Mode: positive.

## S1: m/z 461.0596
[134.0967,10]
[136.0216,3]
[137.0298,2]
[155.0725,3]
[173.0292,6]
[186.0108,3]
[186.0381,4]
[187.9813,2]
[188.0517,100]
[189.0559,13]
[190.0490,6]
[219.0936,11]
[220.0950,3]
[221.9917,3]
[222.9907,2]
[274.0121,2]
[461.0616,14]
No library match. Ranked ion formulas (unconfirmed): C15H17N4O11S+ (score 0.09, explains 91%). Low-mass fragments fit 134.0967 C9H12N+. RT = 5.6 min

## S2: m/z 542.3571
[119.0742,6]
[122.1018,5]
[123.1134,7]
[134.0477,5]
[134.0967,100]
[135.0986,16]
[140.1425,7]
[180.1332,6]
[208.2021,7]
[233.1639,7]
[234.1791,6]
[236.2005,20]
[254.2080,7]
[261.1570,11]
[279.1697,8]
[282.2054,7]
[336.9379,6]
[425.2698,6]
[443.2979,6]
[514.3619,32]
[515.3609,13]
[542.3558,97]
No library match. No confident formula. Precursor loses CO to 514.3619. Low-mass fragments fit 140.1425 C9H18N+, 134.0967 C9H12N+. RT = 6.5 min

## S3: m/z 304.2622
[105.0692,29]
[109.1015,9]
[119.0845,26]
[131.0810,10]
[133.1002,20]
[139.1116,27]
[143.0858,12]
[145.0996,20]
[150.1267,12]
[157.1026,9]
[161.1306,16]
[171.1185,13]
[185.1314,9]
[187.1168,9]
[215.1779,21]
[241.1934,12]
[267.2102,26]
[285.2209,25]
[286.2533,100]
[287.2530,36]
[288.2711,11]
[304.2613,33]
Tentative composition C20H34NO+. Confidence 0.88. RT = 3.4 min.
Peaks:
304.2613: C20H34NO+ precursor
286.2533: C20H32N+ (H2O lost)
241.1934: C18H25+ (C2H9NO lost)
215.1779: C16H23+ (C4H11NO lost)
150.1267: C10H16N+ (C10H18O lost)
143.0858: C11H11+ (C9H23NO lost)
139.1116: C9H15O+ (C11H19N lost)
133.1002: C10H13+ (C10H21NO lost)
119.0845: C9H11+ (C11H23NO lost)
109.1015: C8H13+ (C12H21NO lost)
105.0692: C8H9+ (C12H25NO lost)

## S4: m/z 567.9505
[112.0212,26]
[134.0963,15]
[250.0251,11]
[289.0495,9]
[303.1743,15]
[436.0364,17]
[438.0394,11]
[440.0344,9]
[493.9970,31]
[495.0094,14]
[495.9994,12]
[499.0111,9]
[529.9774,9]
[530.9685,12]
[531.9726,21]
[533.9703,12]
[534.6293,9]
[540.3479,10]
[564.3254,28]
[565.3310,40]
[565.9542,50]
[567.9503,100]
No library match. No confident formula. Precursor loses HCl to 531.9726. Low-mass fragments fit 134.0963 C9H12N+. RT = 5.8 min

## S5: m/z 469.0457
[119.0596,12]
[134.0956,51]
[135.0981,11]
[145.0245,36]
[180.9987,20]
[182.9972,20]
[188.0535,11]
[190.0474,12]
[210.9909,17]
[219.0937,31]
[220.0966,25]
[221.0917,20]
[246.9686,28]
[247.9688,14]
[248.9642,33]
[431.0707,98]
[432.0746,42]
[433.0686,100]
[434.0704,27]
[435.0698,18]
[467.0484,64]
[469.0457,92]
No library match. No confident formula. Precursor loses HCl to 433.0686. Low-mass fragments fit 134.0956 C9H12N+, 119.0596 C7H7N2+. RT = 6.1 min

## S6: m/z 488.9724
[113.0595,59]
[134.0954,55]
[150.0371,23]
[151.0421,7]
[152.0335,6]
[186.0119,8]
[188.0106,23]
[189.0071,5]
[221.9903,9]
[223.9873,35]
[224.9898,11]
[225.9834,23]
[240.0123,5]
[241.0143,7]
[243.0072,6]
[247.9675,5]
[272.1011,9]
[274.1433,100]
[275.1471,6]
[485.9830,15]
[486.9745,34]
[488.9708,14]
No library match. No confident formula. Low-mass fragments fit 134.0954 C9H12N+, 113.0595 C6H9O2+. RT = 5.4 min

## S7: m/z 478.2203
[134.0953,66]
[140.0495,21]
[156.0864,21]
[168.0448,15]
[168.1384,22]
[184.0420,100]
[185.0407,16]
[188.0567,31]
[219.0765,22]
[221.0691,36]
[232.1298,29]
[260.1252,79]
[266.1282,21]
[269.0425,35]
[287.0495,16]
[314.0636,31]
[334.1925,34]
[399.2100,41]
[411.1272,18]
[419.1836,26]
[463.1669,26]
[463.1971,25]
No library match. Ranked ion formulas (unconfirmed): C20H36N3O8S+ (score 0.08, explains 88%). Low-mass fragments fit 168.1384 C10H18NO+, 134.0953 C9H12N+. RT = 3.9 min

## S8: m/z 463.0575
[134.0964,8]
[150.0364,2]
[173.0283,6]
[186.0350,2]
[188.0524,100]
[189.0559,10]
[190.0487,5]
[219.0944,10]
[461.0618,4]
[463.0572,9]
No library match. Ranked ion formulas (unconfirmed): C21H14F3N2O5S+ (score 0.42, explains 95%). Low-mass fragments fit 134.0964 C9H12N+. RT = 5.6 min

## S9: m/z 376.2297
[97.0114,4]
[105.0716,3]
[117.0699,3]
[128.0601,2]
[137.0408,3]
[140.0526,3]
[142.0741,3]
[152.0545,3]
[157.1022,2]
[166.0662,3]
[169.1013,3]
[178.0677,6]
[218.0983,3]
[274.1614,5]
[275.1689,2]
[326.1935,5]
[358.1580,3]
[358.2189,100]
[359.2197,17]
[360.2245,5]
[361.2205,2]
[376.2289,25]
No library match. Ranked ion formulas (unconfirmed): C22H34NO2S+ (score 0.36, explains 57%). Precursor loses H2O to 358.2189. RT = 3.3 min

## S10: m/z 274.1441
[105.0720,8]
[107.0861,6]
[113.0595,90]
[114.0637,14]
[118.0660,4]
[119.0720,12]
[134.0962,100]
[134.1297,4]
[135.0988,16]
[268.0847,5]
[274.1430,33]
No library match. Ranked ion formulas (unconfirmed): C16H20NO3+ (score 0.82, explains 54%). The first would be C16H19NO3 as [M+H]+. Assuming C16H20NO3+: peaks explained: 134.0962 C9H12N+, 113.0595 C6H9O2+, 107.0861 C8H11+. RT = 5.0 min

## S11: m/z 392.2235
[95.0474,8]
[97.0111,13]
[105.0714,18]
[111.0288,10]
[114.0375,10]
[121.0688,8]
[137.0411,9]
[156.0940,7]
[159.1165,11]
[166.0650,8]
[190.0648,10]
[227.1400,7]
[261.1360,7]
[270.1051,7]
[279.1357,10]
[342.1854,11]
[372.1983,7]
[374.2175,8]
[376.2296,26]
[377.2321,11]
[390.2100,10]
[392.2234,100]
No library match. No confident formula. Low-mass fragments fit 159.1165 C12H15+. RT = 3.0 min

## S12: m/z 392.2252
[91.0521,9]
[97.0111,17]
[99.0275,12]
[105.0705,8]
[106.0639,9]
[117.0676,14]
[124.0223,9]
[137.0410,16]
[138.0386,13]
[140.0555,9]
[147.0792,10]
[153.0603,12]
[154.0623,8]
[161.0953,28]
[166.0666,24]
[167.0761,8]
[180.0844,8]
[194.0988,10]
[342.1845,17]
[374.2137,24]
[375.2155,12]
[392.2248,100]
Tentative composition C22H34NO3S+. Confidence 0.70. RT = 3.8 min.
Peaks:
392.2248: C22H34NO3S+ precursor
374.2137: C22H32NO2S+ (H2O lost)
194.0988: C11H16NS+ (C11H18O3 lost)
180.0844: C10H14NS+
167.0761: C9H13NS+•
161.0953: C11H13O+
154.0623: C8H10O3+•
153.0603: C8H11NS+•
147.0792: C10H11O+
137.0410: C8H9S+
106.0639: C7H8N+
105.0705: C8H9+
97.0111: C5H5S+

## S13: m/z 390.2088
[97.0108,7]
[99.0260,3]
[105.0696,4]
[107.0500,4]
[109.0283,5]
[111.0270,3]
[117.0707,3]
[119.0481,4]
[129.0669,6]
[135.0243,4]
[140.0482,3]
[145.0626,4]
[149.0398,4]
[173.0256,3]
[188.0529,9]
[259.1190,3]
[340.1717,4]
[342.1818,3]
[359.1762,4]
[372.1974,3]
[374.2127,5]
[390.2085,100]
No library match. No confident formula. Precursor loses H2O to 372.1974. Low-mass fragments fit 109.0283 C6H5O2+, 105.0696 C8H9+. RT = 3.2 min

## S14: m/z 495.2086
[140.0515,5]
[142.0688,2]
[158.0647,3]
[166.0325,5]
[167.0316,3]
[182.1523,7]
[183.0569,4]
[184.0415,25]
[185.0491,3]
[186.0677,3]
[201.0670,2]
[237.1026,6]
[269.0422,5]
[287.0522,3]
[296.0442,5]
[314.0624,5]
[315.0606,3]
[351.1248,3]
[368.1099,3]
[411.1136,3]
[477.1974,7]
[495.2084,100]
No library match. No confident formula. Precursor loses H2O to 477.1974. RT = 4.8 min

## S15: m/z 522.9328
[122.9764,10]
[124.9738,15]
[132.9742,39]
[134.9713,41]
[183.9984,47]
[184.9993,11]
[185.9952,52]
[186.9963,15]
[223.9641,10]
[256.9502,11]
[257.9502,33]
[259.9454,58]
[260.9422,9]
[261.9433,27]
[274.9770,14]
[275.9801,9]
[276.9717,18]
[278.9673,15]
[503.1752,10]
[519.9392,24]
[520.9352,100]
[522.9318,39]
Likely inorganic or metal-containing ion. Confidence 0.65. RT = 6.1 min

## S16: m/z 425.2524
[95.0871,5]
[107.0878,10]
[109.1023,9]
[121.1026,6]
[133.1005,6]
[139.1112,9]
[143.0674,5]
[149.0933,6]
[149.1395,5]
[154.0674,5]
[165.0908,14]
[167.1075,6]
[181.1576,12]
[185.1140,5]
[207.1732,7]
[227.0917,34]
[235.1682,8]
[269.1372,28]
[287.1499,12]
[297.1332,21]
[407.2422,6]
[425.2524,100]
Tentative composition C23H37O7+. Confidence 0.57. RT = 6.3 min.
Peaks:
425.2524: C23H37O7+ precursor
407.2422: C23H35O6+ (H2O lost)
297.1332: C15H21O6+ (C8H16O lost)
269.1372: C14H21O5+ (C9H16O2 lost)
235.1682: C15H23O2+ (C8H14O5 lost)
227.0917: C11H15O5+ (C12H22O2 lost)
207.1732: C14H23O+
181.1576: C12H21O+
165.0908: C10H13O2+
139.1112: C9H15O+
133.1005: C10H13+

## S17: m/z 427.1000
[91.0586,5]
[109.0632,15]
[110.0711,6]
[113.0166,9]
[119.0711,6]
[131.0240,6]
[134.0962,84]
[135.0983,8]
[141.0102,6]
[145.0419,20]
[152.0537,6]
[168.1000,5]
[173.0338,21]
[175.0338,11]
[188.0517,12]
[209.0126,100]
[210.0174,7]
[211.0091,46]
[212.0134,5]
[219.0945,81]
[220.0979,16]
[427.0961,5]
Likely Dechlorobarbamide, COC(=CC(=O)N(C)C(Cc1ccccc1)c1nccs1)CC(C)C(Cl)Cl (C20H24Cl2N2O2S, [M+H]+). Likely class: Benzene and substituted derivatives. Confidence 0.73. RT = 5.3 min.
Peaks:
427.0961: C20H25Cl2N2O2S+ precursor
219.0945: C12H15N2S+ from *N(C)C(Cc1ccccc1)c1nccs1
211.0091: C9H8ClN2S+
209.0126: C8H11Cl2O2+ from *C(=O)C=C(CC(C)C(Cl)Cl)OC
188.0517: C11H10NS+ from *C(Cc1ccccc1)c1nccs1
175.0338: C8H12ClS+
173.0338: C9H5N2O2+
141.0102: C7H6ClO+
134.0962: C9H12N+
113.0166: C4H5N2S+
Chance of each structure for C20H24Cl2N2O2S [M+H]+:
Dechlorobarbamide, COC(=CC(=O)N(C)C(Cc1ccccc1)c1nccs1)CC(C)C(Cl)Cl (73%)
something else (27%)

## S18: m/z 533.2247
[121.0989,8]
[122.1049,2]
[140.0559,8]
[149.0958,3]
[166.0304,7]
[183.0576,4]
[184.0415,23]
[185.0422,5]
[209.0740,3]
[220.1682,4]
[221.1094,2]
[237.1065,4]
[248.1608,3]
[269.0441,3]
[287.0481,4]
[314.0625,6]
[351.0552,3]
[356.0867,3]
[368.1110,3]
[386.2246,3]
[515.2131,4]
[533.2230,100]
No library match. No confident formula. Precursor loses H2O to 515.2131. Low-mass fragments fit 149.0958 C10H13O+. RT = 5.4 min

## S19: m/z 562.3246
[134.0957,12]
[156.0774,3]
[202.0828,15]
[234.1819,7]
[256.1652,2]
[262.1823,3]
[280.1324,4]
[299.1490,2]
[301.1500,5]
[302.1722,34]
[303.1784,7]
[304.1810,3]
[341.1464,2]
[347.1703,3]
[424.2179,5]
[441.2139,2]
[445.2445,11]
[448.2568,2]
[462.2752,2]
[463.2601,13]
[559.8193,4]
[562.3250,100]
C31H45N3NaO5+; most likely C31H45N3O5 as [M+Na]+. No structure assigned. This ion alone may not settle the call. Confidence 0.86. RT = 5.7 min.
Peaks:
562.3250: C31H45N3NaO5+ precursor
463.2601: C28H35N2O4+ (C3H10NNaO lost)
445.2445: C26H34N2NaO3+ (C5H11NO2 lost)
424.2179: C22H31N3NaO4+ (C9H14O lost)
347.1703: C20H24N2NaO2+
341.1464: C17H22N2NaO4+
302.1722: C16H25NNaO3+
301.1500: C15H22N2NaO3+
280.1324: C18H18NO2+
234.1819: C13H25NNaO+
202.0828: C10H13NNaO2+
156.0774: C9H11NNa+
134.0957: C9H12N+

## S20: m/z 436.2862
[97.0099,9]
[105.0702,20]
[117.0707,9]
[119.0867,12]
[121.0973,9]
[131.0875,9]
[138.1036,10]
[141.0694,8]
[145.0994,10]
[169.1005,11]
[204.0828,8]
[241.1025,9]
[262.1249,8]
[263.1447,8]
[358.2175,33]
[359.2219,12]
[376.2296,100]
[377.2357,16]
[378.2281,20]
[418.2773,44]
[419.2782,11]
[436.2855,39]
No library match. Ranked ion formulas (unconfirmed): C25H42NO3S+ (score 0.36, explains 62%). Low-mass fragments fit 169.1005 C13H13+, 141.0694 C11H9+, 105.0702 C8H9+. RT = 3.4 min

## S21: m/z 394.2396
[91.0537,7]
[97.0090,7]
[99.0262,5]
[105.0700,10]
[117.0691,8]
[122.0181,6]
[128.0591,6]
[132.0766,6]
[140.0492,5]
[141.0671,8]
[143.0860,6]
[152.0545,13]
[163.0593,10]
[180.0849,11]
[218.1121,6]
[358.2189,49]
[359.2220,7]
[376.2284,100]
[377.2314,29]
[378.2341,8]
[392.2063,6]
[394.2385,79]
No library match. No confident formula. Precursor loses H2O to 376.2284, 2 H2O to 358.2189. Low-mass fragments fit 117.0691 C9H9+, 105.0700 C8H9+, 91.0537 C7H7+. RT = 2.9 min

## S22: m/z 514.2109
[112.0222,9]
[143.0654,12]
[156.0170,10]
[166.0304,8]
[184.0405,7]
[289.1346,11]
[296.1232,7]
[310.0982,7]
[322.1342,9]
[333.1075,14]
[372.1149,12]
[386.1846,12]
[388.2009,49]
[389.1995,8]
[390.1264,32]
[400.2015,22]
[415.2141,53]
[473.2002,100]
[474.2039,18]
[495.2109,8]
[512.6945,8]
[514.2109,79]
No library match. Ranked ion formulas (unconfirmed): C28H31F3N3OS+ (score 0.44, explains 93%). RT = 4.9 min

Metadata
Species: Alcyonacea (coral)
Instrument: maXis 4G
Preparation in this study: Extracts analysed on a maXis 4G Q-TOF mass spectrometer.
Material: coral extract
Method: maXis 4G, LC-MS/MS
Project: SIO coral
